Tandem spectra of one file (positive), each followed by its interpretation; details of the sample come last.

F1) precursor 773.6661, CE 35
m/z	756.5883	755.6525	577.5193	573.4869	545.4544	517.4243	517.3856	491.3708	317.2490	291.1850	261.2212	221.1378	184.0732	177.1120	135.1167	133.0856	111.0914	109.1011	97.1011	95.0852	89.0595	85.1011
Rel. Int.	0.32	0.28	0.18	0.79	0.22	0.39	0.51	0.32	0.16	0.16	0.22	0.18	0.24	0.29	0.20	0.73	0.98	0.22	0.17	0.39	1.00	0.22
ion	-	C49H87O5+ loss of H2O	C37H69O4+	C37H65O4+	C35H61O4+	C33H57O4+	-	-	C21H33O2+	-	C18H29O+	-	C9H12O4+•	-	C10H15+	-	-	C8H13+	C7H13+	C7H11+	-	C6H13+
-> C49H89O6+; most likely C49H88O6 as [M+H]+. No structure assigned. Class: Glycerolipids. A better scan would help confirm this. The spectrum may be mixed. It comes off at 9.4 min.

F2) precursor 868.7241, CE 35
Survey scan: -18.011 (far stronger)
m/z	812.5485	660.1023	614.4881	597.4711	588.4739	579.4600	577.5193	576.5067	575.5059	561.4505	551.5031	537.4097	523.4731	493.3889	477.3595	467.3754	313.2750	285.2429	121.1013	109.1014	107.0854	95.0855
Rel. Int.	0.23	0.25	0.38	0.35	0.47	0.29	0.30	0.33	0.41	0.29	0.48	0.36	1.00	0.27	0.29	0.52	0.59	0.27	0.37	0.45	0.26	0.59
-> By mass alone: 121.1013 C9H13+, 109.1014 C8H13+, 107.0854 C8H11+, 95.0855 C7H11+. It comes off at 9.4 min.

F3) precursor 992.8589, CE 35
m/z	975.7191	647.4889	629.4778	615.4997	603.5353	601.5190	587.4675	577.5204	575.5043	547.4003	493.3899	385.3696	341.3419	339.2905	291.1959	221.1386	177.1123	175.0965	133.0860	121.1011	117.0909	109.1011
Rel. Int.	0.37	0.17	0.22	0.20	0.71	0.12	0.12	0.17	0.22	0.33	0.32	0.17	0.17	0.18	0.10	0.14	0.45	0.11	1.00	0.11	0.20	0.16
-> By mass alone: 121.1011 C9H13+, 117.0909 C6H13O2+, 109.1011 C8H13+. It comes off at 9.4 min.

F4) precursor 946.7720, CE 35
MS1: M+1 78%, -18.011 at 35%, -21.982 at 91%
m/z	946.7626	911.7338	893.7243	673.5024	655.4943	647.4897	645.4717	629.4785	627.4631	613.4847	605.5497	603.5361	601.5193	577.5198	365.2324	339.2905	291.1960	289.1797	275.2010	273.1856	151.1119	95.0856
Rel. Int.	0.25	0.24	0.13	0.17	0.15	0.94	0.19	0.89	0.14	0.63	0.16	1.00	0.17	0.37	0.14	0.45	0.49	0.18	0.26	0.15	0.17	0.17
ion	C57H104NO9+ precursor	C57H99O8+ loss of H2O + NH3	C57H97O7+ loss of 2 H2O + NH3	C41H69O7+	-	C39H67O7+	C39H65O7+	C39H65O6+	-	C39H65O5+	C39H73O4+	C39H71O4+	C39H69O4+	C37H69O4+	C21H33O5+	C21H39O3+	C18H27O3+	C18H25O3+	C18H27O2+	C18H25O2+	C10H15O+	C7H11+
-> Ion formula probably C57H104NO9+. It comes off at 9.4 min.

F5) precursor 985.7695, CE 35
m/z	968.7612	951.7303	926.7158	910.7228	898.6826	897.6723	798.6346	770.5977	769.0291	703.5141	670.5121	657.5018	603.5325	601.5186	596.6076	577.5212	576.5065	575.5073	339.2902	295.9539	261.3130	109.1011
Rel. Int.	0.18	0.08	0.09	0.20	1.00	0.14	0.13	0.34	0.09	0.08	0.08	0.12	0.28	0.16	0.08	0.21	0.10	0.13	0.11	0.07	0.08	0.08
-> By mass alone: 109.1011 C8H13+. It comes off at 9.4 min.

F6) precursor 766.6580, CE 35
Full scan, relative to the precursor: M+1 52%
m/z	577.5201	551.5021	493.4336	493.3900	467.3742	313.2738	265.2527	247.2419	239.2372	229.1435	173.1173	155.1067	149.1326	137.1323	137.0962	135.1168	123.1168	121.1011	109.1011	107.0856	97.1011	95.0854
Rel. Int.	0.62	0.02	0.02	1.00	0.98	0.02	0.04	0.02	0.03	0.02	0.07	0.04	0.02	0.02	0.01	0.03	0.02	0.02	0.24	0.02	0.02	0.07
ion	C37H69O4+	-	-	C30H53O5+	C28H51O5+	-	C18H33O+	-	-	-	C9H17O3+	-	-	-	-	-	-	-	C8H13+	-	-	C7H11+
-> Ion formula probably C46H88NO7+. It comes off at 9.5 min.

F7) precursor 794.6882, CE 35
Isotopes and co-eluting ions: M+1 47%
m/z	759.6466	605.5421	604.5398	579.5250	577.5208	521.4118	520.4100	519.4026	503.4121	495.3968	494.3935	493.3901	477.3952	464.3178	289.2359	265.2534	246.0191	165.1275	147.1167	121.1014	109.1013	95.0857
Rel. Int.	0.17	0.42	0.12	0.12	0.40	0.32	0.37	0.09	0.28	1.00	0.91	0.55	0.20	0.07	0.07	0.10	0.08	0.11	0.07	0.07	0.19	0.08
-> Ion formula probably C48H92NO7+. It comes off at 9.5 min.

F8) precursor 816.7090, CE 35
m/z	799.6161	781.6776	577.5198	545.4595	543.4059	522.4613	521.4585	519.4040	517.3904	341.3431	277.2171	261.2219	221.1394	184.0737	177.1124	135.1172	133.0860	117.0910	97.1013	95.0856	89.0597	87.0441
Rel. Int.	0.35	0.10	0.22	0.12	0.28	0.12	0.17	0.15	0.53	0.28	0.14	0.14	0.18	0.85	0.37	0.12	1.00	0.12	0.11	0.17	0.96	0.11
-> By mass alone: 135.1172 C10H15+, 117.0910 C6H13O2+, 97.1013 C7H13+, 95.0856 C7H11+, 89.0597 C4H9O2+, 87.0441 C4H7O2+. Commonly read as 89.0597 (polyethylene glycol unit), though other structures fit. The spectrum may be mixed. It comes off at 9.5 min.

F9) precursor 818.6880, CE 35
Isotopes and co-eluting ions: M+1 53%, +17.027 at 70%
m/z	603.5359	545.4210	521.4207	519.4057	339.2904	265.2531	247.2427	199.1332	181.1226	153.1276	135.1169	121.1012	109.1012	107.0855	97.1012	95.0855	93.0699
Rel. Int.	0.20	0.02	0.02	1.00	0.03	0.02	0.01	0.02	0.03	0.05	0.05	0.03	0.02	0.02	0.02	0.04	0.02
ion	C39H71O4+	-	-	C32H55O5+	-	-	-	-	-	C10H17O+	C10H15+	-	-	-	-	-	-
-> Ion formula probably C50H92NO7+. It comes off at 9.5 min.

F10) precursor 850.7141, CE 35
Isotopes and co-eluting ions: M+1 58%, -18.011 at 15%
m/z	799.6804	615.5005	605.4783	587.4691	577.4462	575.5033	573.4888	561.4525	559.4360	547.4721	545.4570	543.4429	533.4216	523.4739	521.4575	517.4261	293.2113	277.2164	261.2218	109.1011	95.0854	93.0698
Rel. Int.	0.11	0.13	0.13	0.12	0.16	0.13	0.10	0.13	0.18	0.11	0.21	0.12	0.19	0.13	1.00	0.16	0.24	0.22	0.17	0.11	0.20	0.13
ion	-	-	C37H65O6+	-	C35H61O6+	C37H67O4+	C37H65O4+	C35H61O5+	-	C35H63O4+	C35H61O4+	-	C33H57O5+	C33H63O4+	C33H61O4+	C33H57O4+	C18H29O3+	C18H29O2+	C18H29O+	C8H13+	C7H11+	C7H9+
-> Ion formula probably C51H96NO8+. It comes off at 9.5 min.

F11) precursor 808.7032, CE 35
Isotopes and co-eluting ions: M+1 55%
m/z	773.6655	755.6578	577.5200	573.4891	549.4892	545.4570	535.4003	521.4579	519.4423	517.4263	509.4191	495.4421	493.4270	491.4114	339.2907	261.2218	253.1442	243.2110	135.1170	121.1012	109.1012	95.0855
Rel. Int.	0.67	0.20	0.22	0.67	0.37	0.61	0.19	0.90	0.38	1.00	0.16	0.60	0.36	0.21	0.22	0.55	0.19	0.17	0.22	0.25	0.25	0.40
ion	C49H89O6+ loss of H2O + NH3	C49H87O5+ loss of 2 H2O + NH3	C37H69O4+	-	C35H65O4+	-	-	C33H61O4+	C33H59O4+	-	C31H57O5+	C31H59O4+	C31H57O4+	C31H55O4+	C21H39O3+	C18H29O+	C14H21O4+	C18H27+	C10H15+	C9H13+	C8H13+	C7H11+
-> Ion formula probably C49H94NO7+. Class: Glycerolipids. It comes off at 9.5 min.

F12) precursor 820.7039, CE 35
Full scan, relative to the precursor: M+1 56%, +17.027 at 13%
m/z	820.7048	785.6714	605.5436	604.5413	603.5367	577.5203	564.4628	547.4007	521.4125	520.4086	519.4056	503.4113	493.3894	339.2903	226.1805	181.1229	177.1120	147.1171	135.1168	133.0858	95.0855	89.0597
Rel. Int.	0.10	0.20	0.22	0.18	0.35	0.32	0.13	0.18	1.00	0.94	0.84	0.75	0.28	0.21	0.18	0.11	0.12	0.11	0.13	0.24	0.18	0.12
ion	C50H94NO7+ precursor	-	-	C39H72O4+•	C39H71O4+	C37H69O4+	C34H62NO5+	-	-	-	C32H55O5+	C32H55O4+	C30H53O5+	C21H39O3+	C13H24NO2+	C11H17O2+	-	C11H15+	C10H15+	-	C7H11+	-
-> Ion formula probably C50H94NO7+. Class: Glycerolipids. It comes off at 9.5 min.

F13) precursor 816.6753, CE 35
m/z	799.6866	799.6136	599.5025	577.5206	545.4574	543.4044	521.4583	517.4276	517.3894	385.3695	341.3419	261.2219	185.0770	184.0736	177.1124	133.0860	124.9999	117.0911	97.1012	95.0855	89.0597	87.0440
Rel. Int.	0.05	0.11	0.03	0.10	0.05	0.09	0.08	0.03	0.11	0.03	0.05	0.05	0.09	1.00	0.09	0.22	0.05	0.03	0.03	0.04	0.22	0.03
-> By mass alone: 89.0597 C4H9O2+. Commonly read as 89.0597 (polyethylene glycol unit), though other structures fit. It comes off at 9.5 min.

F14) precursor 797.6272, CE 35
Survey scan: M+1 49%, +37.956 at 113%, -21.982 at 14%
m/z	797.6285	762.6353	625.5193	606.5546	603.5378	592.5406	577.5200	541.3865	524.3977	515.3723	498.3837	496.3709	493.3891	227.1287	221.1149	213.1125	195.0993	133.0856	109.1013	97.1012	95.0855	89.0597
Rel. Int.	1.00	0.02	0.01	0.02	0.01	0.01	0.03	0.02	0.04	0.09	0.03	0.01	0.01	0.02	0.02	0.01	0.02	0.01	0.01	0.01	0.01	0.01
ion	C48H86NaO7+ precursor	-	-	-	-	-	C37H69O4+	C32H54NaO5+	-	-	-	-	C30H53O5+	C12H19O4+	C11H18NaO3+	C11H17O4+	C9H16NaO3+	-	C8H13+	C7H13+	C7H11+	-
-> Ion formula probably C48H86NaO7+. It comes off at 9.5 min.

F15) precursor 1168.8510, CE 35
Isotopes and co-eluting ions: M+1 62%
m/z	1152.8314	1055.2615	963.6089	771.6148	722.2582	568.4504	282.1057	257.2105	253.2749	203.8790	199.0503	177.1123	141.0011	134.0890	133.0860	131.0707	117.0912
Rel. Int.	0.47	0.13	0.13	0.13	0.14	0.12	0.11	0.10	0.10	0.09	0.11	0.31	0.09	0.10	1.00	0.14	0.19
ion	-	-	-	-	-	-	-	C15H29O3+	-	-	-	-	-	-	-	C6H11O3+	C6H13O2+
-> Tentatively CCCCCCCCCCCCCCCCCCOCCOCCOCCOCCOCCOCCOCCOCCOCCOCCOCCOCCOCCOCCOCCOCCOCCOCCOCCOCCO or a related isomer (C58H118O21, [M+NH4]+). A better scan would help confirm this. It comes off at 9.5 min.
Structure candidates for C58H118O21 [M+NH4]+, most likely first: 51% CCCCCCCCCCCCCCCCCCOCCOCCOCCOCCOCCOCCOCCOCCOCCOCCOCCOCCOCCOCCOCCOCCOCCOCCOCCOCCO; 49% other

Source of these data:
Sample origin: Homo sapiens
Instrument: Obitrap ID-X Tribrid
Study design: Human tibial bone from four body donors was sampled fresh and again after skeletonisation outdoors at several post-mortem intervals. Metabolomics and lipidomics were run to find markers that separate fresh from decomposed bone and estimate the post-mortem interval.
Decomposition stage: Fresh
Time: 2-10 days (fresh, pre-placement)
Method: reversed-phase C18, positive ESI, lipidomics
Material: tibial bone
Clinical group: deceased body donor
Title: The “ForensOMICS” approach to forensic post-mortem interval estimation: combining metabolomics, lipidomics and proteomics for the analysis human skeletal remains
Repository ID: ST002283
